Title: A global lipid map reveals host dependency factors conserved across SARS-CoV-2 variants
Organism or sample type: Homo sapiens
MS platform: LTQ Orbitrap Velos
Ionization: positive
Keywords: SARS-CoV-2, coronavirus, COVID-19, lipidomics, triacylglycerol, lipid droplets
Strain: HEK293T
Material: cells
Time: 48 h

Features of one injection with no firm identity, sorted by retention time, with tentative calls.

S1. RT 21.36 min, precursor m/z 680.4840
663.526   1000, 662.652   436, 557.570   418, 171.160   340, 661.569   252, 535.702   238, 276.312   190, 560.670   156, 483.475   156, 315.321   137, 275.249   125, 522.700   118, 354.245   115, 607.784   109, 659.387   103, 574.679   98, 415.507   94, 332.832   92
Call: The ion is C42H67NO4P+. Another ion of the same compound would help confirm this. Much of the strong signal is not assigned to this ion.

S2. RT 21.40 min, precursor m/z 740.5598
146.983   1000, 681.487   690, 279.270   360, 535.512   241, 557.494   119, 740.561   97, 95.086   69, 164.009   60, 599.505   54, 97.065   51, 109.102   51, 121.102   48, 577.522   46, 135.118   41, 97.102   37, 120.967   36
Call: Ion C40H80NNaO7P+, likely [M+Na]+ of C40H80NO7P; structure open. Likely class: Glycerophospholipids. Confidence 0.88.
Fragment ions: 95.086 = C7H11+ | 97.065 = C6H9O+ | 109.102 = C8H13+ | 121.102 = C9H13+ | 135.118 = C10H15+ | 146.983 = C2H5NaO4P+ | 164.009 = C2H8NNaO4P+ | 279.270 = C19H35O+ | 535.512 = C35H67O3+ | 557.494 = C35H66NaO3+ (loss of C5H14NO4P) | 577.522 = C37H69O4+ (loss of C3H11NNaO3P) | 681.487 = C37H71NaO7P+ (loss of C3H9N) | 740.561 = C40H80NNaO7P+ (precursor)

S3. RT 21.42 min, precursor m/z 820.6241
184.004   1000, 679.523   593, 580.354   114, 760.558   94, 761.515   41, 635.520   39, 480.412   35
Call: Ion formula probably C48H87NO7P+. This scan alone may not settle the call. Confidence 0.72.
Fragment ions: 580.354 = C32H53O7P+•

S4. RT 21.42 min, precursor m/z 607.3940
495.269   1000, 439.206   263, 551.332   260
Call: Ion C38H56O4P+, likely [M+H]+ of C38H55O4P; structure open. Likely class: Organic phosphoric acids and derivatives. Confidence 0.88.
Chance of each structure for C38H55O4P [M+H]+: CC(C)(C)c1ccc(OP(=O)(Oc2ccc(C(C)(C)C)cc2C(C)(C)C)Oc2ccc(C(C)(C)C)cc2C(C)(C)C)cc1 (in silico): 0.16 | (2-tert-butylphenyl) bis(2,4-ditert-butylphenyl) phosphate, CC(C)(C)c1ccc(OP(=O)(Oc2ccccc2C(C)(C)C)Oc2ccc(C(C)(C)C)cc2C(C)(C)C)c(C(C)(C)C)c1: 0.04 | not listed: 0.80
Fragment ions: 439.206 = C26H32O4P+ (loss of C12H24) | 495.269 = C30H40O4P+ (loss of C8H16) | 551.332 = C34H48O4P+ (loss of C4H8)

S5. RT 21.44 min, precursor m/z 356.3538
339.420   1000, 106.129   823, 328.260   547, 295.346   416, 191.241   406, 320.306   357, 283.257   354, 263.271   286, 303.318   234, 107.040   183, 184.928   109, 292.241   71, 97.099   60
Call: Ion formula probably C22H46NO2+. Much of the strong signal is not assigned to this ion.

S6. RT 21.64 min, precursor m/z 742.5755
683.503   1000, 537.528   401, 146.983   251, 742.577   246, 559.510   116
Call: Ion C40H82NNaO7P+, likely [M+Na]+ of C40H82NO7P; structure open. Confidence 0.95.
Fragment ions: 146.983 = C2H5NaO4P+ | 537.528 = C35H69O3+ | 559.510 = C35H68NaO3+ (loss of C5H14NO4P) | 683.503 = C37H73NaO7P+ (loss of C3H9N) | 742.577 = C40H82NNaO7P+ (precursor)

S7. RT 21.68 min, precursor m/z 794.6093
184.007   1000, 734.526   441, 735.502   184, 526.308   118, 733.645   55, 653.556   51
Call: Ion formula probably C46H85NO7P+. This scan alone may not settle the call.

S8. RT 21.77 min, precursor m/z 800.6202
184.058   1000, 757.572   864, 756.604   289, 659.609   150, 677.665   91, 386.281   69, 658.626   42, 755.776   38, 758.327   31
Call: Ion formula probably C45H87NO8P+.

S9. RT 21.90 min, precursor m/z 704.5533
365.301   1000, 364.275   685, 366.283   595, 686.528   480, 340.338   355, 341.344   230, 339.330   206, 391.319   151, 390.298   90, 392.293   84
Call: The ion is C39H77NO7P+. What was isolated is the M+2 isotope of that ion.

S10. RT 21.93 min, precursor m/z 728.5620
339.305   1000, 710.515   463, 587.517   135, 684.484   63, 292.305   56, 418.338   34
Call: Ion formula probably C41H79NO7P+. Likely class: Glycerophospholipids. This scan alone may not settle the call. Confidence 0.90.
Fragment ions: 339.305 = C25H39+

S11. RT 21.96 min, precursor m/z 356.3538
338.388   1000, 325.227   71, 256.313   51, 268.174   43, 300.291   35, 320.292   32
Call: The ion is C22H46NO2+. Much of the strong signal is not assigned to this ion.

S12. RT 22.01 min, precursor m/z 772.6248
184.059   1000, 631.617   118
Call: Ion formula probably C44H87NO7P+. This scan alone may not settle the call.

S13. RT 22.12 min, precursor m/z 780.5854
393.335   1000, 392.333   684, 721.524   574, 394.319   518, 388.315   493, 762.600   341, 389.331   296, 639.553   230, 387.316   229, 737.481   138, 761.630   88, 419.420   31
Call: Ion formula probably C45H81NO7P+. What was isolated is the M+2 isotope of that ion.

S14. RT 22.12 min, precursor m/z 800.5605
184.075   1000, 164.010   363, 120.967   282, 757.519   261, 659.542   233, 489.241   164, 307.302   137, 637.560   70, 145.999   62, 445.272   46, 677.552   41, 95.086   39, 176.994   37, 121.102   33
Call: Ion formula probably C45H80NNaO7P+. Likely class: Glycerophospholipids. Confidence 0.74.
Fragment ions: 145.999 = C2H6NNaO3P+ | 164.010 = C2H8NNaO4P+ | 307.302 = C21H39O+ | 445.272 = C21H43NaO6P+ | 489.241 = C25H39NaO6P+ | 637.560 = C43H73O3+ (loss of C2H7NNaO4P) | 757.519 = C43H75NaO7P+ (loss of C2H5N)

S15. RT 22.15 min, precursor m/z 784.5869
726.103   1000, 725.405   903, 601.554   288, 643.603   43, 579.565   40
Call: Ion formula probably C42H84NNaO8P+. This scan alone may not settle the call. Much of the strong signal is not assigned to this ion.
